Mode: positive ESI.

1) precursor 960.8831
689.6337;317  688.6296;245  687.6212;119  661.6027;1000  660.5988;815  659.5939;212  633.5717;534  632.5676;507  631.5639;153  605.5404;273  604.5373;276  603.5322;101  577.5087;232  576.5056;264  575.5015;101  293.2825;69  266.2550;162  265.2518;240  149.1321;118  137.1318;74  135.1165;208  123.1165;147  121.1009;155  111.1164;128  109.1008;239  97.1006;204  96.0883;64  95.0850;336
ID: Best ion formula, uncertain: C61H116NO6+. The selected precursor is its M+2 isotope peak. RT 29.6 min.

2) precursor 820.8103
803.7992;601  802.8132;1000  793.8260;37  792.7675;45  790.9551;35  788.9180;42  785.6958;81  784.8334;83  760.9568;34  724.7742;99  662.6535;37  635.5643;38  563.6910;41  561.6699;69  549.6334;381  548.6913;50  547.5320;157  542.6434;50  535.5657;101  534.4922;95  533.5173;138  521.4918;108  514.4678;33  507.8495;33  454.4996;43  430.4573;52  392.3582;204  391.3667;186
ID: Best ion formula, uncertain: C53H106NO4+. A better scan would help confirm this. RT 30.1 min.

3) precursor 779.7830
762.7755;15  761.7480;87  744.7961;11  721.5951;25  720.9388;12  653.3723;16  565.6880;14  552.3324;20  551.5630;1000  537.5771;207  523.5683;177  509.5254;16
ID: Best ion formula, uncertain: C51H103O4+. A better scan would help confirm this. Much of the strong signal is not assigned to this ion. RT 30.6 min.

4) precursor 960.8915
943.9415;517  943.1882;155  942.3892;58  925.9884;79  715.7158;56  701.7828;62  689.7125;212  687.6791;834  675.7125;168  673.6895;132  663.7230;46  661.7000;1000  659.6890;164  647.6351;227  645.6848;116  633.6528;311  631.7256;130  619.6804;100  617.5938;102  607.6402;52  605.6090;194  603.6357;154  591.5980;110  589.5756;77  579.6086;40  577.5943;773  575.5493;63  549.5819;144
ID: Best ion formula, uncertain: C61H118NO6+. RT 30.3 min.

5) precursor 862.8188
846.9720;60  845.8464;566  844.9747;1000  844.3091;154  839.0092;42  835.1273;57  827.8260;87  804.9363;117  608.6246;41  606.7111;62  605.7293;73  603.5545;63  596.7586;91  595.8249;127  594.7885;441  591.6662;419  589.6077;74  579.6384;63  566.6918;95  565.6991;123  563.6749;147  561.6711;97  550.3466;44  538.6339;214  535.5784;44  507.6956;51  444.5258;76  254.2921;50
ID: Best ion formula, uncertain: C55H108NO5+. A better scan would help confirm this. RT 29.6 min.

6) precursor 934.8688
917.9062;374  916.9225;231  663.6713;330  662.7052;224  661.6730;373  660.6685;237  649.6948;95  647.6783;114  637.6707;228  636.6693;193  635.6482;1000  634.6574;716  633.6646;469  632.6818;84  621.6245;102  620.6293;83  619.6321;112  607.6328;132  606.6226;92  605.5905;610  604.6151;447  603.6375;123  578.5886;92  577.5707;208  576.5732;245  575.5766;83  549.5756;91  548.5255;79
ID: Best ion formula, uncertain: C59H114NO6+. The selected precursor is its M+2 isotope peak. RT 29.8 min.

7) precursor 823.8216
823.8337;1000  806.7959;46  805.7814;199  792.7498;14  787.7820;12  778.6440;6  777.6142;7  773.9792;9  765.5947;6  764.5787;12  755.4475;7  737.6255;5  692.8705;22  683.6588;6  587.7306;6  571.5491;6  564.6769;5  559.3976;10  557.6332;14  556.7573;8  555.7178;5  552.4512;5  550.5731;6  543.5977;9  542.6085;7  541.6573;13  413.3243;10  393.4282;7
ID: Best ion formula, uncertain: C52H107N2O4+. A better scan would help confirm this. RT 30.0 min.

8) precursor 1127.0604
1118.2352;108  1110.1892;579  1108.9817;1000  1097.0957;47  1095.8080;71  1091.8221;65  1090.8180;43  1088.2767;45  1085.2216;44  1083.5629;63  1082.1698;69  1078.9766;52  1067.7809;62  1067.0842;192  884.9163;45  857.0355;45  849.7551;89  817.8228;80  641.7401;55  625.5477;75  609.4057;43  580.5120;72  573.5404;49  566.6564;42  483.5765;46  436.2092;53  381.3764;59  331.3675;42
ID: Best ion formula, uncertain: C73H140NO6+. A better scan would help confirm this. RT 30.8 min.

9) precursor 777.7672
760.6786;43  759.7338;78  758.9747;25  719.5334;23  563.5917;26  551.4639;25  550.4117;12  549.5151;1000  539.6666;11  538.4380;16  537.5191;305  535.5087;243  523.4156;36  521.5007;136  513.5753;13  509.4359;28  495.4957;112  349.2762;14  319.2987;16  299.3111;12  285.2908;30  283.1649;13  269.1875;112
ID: Best ion formula, uncertain: C51H101O4+. A better scan would help confirm this. RT 29.9 min.

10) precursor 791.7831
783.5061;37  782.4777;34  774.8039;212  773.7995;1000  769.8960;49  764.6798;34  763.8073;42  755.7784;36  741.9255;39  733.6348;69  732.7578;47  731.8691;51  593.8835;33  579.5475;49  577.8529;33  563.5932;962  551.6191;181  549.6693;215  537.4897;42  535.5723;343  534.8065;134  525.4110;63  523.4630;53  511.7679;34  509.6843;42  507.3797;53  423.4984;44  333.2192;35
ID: Best ion formula, uncertain: C52H103O4+. This ion alone may not settle the call. RT 30.3 min.

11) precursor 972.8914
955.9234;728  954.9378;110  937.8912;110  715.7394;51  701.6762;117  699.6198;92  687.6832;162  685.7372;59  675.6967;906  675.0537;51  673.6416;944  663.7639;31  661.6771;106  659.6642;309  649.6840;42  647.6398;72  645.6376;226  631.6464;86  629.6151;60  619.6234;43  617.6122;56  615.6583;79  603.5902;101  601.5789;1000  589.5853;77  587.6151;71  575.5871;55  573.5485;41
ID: Best ion formula, uncertain: C62H118NO6+. RT 30.2 min.

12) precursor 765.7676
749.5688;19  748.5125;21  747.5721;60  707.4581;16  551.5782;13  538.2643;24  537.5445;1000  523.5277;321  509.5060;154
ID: Best ion formula, uncertain: C50H101O4+. A better scan would help confirm this. Much of the strong signal is not assigned to this ion. RT 30.2 min.

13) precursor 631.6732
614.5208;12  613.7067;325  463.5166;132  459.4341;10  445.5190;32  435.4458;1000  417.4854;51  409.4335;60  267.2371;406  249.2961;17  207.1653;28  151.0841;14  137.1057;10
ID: Composition C44H87O+; not identified further. A better scan would help confirm this. Much of the strong signal is not assigned to this ion. RT 29.9 min.

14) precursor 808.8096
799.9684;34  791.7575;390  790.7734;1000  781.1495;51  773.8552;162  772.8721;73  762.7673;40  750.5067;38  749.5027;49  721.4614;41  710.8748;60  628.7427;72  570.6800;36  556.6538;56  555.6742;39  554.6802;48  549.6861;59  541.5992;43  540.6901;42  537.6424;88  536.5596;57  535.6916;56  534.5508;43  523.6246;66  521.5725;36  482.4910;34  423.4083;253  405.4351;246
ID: Best ion formula, uncertain: C52H106NO4+. A better scan would help confirm this. RT 30.1 min.

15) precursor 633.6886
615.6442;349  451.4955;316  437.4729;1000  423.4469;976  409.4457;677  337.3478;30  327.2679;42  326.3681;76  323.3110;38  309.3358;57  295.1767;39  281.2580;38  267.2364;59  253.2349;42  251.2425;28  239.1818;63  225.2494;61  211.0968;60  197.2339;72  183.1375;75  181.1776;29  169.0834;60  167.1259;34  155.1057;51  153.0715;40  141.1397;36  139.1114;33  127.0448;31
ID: Best ion formula, uncertain: C44H89O+. A better scan would help confirm this. Much of the strong signal is not assigned to this ion. RT 30.2 min.

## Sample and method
Source given for the study: soil microbial community
Acquired on: LTQ Orbitrap Velos Pro
Study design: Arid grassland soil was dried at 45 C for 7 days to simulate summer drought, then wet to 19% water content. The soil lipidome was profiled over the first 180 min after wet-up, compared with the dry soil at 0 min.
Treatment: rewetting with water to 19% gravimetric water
Time: 30 min after wet-up
Material: arid grassland soil
Method: LC-MS/MS positive mode, reversed-phase lipidomics
Project: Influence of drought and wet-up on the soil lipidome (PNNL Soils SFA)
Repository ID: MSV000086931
